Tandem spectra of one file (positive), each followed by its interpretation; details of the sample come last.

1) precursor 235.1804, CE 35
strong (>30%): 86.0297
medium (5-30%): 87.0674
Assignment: Tentative composition C14H23N2O+. Much of the strong signal is not assigned to this ion. tR 221 s.

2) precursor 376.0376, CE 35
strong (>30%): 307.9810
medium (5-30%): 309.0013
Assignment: Ion formula C15H17Cl3N3O2+; adduct and structure open. This scan alone may not settle the call. tR 194 s.

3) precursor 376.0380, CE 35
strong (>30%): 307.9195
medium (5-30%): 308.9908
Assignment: Tentative composition C15H17Cl3N3O2+. This scan alone may not settle the call. Much of the strong signal is not assigned to this ion. tR 232 s.

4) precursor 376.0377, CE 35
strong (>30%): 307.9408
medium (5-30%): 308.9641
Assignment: Tentative composition C15H17Cl3N3O2+. This scan alone may not settle the call. Much of the strong signal is not assigned to this ion. tR 233 s.

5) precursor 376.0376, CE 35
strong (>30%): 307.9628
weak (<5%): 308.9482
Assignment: Ion formula C15H17Cl3N3O2+; adduct and structure open. This scan alone may not settle the call. Much of the strong signal is not assigned to this ion. tR 198 s.

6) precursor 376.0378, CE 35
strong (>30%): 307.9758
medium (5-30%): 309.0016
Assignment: Likely Prochloraz, CCCN(CCOc1c(Cl)cc(Cl)cc1Cl)C(=O)n1ccnc1 (C15H16Cl3N3O2, [M+H]+). This scan alone may not settle the call. Estimated probability 0.83. tR 193 s.
Peak formulas, by exact mass: 307.9758 C10H9Cl3N3O2+
Chance of each structure for C15H16Cl3N3O2 [M+H]+: Prochloraz, CCCN(CCOc1c(Cl)cc(Cl)cc1Cl)C(=O)n1ccnc1 0.83 | something else 0.17

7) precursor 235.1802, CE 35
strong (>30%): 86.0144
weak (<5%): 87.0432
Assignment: Tentative composition C14H23N2O+. Estimated probability 0.61. tR 192 s.

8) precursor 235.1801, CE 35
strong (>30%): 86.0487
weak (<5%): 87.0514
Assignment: Tentative composition C14H23N2O+. Estimated probability 0.68. tR 198 s.

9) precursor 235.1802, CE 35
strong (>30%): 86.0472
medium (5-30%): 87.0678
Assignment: Tentative composition C14H23N2O+. Estimated probability 0.66. tR 228 s.

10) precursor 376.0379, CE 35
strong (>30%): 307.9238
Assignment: Ion formula C15H17Cl3N3O2+; adduct and structure open. This scan alone may not settle the call. Much of the strong signal is not assigned to this ion. tR 200 s.

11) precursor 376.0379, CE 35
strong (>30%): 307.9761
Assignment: Likely Prochloraz, CCCN(CCOc1c(Cl)cc(Cl)cc1Cl)C(=O)n1ccnc1 (C15H16Cl3N3O2, [M+H]+). This scan alone may not settle the call. Estimated probability 0.83. tR 202 s.
Peak formulas, by exact mass: 307.9761 C10H9Cl3N3O2+
Chance of each structure for C15H16Cl3N3O2 [M+H]+: Prochloraz, CCCN(CCOc1c(Cl)cc(Cl)cc1Cl)C(=O)n1ccnc1 0.83 | something else 0.17

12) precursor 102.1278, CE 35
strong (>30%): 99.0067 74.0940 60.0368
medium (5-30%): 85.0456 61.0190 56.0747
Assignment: Tentative composition C6H16N+. Much of the strong signal is not assigned to this ion. tR 225 s.

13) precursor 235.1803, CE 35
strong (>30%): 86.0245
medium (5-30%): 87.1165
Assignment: Tentative composition C14H23N2O+. Much of the strong signal is not assigned to this ion. tR 231 s.

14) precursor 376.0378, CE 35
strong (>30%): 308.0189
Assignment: Ion formula C15H17Cl3N3O2+; adduct and structure open. This scan alone may not settle the call. Much of the strong signal is not assigned to this ion. tR 196 s.

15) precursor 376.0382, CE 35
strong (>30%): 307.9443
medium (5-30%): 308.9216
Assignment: Ion formula C15H17Cl3N3O2+; adduct and structure open. This scan alone may not settle the call. Much of the strong signal is not assigned to this ion. tR 191 s.

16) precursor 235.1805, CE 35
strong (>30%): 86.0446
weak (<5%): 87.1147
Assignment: Tentative composition C14H23N2O+. Much of the strong signal is not assigned to this ion. tR 191 s.

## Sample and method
Species named by the depositors: Cucurbita maxima
MS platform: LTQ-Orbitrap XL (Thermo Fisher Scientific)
Sample: tissue: fruit; organism: Cucurbita maxima; treatment: raw; isolate: KDRI2022_SE67_CM0001
Dataset: LC-MS analysis of boiled squash
